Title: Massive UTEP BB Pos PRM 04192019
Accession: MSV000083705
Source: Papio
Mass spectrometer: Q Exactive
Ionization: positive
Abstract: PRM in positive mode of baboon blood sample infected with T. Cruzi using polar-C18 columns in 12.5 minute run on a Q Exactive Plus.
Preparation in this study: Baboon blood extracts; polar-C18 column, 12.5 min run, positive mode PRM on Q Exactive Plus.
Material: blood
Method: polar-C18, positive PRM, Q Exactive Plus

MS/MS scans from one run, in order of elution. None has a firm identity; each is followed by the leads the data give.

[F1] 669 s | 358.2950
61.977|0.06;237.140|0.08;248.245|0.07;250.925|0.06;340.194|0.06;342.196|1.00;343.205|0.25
Ion formula probably C20H40NO4+. This ion alone may not settle the call.

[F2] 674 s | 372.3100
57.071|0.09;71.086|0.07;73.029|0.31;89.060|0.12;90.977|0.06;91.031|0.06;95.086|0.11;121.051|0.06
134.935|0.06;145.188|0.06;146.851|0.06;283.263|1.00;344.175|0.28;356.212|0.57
Ion formula probably C21H42NO4+. This spectrum alone may not be enough to confirm it.
Fragment ions: 283.263: C18H35O2+ (C3H7NO2 lost); 121.051: C4H9O4+; 95.086: C7H11+; 73.029: C3H5O2+; 71.086: C5H11+; 57.071: C4H9+

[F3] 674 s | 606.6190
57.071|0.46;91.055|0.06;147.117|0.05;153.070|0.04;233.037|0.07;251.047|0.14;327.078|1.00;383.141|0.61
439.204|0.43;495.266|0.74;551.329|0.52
Low-mass fragments fit 147.117 C11H15+, 91.055 C7H7+, 57.071 C4H9+.

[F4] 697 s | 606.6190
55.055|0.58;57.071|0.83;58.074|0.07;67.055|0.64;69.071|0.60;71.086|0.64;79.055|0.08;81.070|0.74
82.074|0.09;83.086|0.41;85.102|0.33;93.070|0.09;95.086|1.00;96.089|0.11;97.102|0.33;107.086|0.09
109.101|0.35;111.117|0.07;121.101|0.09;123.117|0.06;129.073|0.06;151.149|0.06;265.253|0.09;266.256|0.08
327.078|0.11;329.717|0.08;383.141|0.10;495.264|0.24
Candidate ion formulas, none certain: C40H80NO2+ (84% of fragment height). Assuming C40H80NO2+: fragment formulas: 265.253 C18H33O+, 151.149 C11H19+, 123.117 C9H15+, 121.101 C9H13+, 111.117 C8H15+, 109.101 C8H13+, 107.086 C8H11+, 97.102 C7H13+, 95.086 C7H11+, 93.070 C7H9+, 85.102 C6H13+, 83.086 C6H11+, 81.070 C6H9+, 79.055 C6H7+, 71.086 C5H11+, 69.071 C5H9+, 67.055 C5H7+, 57.071 C4H9+, 55.055 C4H7+.

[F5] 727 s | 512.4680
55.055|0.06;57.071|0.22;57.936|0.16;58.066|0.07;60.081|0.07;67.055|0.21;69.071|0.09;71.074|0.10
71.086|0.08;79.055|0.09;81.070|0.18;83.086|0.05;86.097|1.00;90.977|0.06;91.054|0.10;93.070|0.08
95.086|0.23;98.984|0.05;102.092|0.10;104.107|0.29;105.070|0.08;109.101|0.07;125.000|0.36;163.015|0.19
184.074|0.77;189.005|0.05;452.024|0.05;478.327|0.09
Low-mass fragments fit 109.101 C8H13+, 105.070 C8H9+, 104.107 C5H14NO+, 95.086 C7H11+, 93.070 C7H9+, 91.054 C7H7+, 86.097 C5H12N+, 81.070 C6H9+, 79.055 C6H7+, 71.086 C5H11+, 69.071 C5H9+, 67.055 C5H7+, 60.081 C3H10N+, 58.066 C3H8N+, 57.071 C4H9+, 55.055 C4H7+. Commonly read as 104.107 (choline), though other structures fit.

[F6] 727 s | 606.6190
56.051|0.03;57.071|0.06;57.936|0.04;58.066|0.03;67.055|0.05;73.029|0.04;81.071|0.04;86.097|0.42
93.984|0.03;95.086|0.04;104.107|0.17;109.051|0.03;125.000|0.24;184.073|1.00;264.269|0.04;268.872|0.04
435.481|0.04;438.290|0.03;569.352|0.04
Low-mass fragments fit 104.107 C5H14NO+, 86.097 C5H12N+, 67.055 C5H7+, 57.071 C4H9+. Commonly read as 104.107 (choline), though other structures fit.

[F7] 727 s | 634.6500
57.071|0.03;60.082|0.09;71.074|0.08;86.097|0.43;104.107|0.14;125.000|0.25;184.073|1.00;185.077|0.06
Likely inorganic or metal-containing ion. This scan alone may not settle the call.

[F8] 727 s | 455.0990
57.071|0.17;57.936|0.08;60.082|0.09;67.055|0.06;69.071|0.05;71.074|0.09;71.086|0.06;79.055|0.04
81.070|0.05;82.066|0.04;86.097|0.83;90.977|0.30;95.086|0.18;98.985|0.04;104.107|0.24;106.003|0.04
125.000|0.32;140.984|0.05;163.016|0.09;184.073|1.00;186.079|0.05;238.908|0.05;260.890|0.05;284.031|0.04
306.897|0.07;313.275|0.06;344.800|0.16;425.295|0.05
Likely inorganic or metal-containing ion. This scan alone may not settle the call.

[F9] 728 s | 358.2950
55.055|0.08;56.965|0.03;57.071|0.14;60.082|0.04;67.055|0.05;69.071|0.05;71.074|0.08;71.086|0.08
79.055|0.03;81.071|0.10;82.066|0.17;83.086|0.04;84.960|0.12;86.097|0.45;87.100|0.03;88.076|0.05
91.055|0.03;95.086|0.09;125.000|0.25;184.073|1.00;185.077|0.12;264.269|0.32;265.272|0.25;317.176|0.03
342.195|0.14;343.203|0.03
Low-mass fragments fit 95.086 C7H11+, 86.097 C5H12N+, 82.066 C5H8N+, 81.071 C6H9+, 71.086 C5H11+, 57.071 C4H9+, 55.055 C4H7+.

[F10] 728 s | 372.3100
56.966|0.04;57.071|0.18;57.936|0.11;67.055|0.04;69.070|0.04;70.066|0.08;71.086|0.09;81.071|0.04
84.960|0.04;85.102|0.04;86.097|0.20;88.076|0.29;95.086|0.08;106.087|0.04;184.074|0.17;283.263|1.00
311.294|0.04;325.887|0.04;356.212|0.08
Ion formula probably C21H42NO4+. This scan alone may not settle the call.
Fragment ions: 311.294: C20H39O2+ (CH3NO2 lost); 283.263: C18H35O2+ (C3H7NO2 lost); 106.087: C4H12NO2+; 95.086: C7H11+; 88.076: C4H10NO+; 86.097: C5H12N+; 71.086: C5H11+; 70.066: C4H8N+; 67.055: C5H7+; 57.071: C4H9+

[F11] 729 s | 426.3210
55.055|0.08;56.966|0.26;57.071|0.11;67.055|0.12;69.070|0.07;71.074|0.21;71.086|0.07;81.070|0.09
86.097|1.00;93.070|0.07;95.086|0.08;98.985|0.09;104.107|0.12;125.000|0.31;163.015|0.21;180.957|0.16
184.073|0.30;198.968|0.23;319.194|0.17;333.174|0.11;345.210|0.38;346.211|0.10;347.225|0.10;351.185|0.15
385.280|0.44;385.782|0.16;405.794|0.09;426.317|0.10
Low-mass fragments fit 104.107 C5H14NO+, 95.086 C7H11+, 93.070 C7H9+, 86.097 C5H12N+, 81.070 C6H9+, 71.086 C5H11+, 69.070 C5H9+, 67.055 C5H7+, 57.071 C4H9+, 55.055 C4H7+.

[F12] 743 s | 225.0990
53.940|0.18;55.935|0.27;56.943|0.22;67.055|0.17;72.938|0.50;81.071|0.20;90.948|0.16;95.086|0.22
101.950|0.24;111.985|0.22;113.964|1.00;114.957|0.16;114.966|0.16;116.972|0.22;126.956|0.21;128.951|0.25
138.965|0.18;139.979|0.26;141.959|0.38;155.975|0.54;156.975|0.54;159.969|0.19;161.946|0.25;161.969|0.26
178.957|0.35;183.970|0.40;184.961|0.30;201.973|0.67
Likely inorganic or metal-containing ion.

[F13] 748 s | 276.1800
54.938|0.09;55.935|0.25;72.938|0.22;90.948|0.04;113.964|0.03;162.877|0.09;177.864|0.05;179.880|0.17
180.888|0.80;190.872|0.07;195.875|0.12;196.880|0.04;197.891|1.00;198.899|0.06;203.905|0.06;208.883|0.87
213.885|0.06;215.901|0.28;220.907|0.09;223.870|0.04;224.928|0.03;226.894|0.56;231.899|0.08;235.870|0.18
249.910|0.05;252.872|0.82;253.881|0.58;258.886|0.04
Likely inorganic or metal-containing ion.
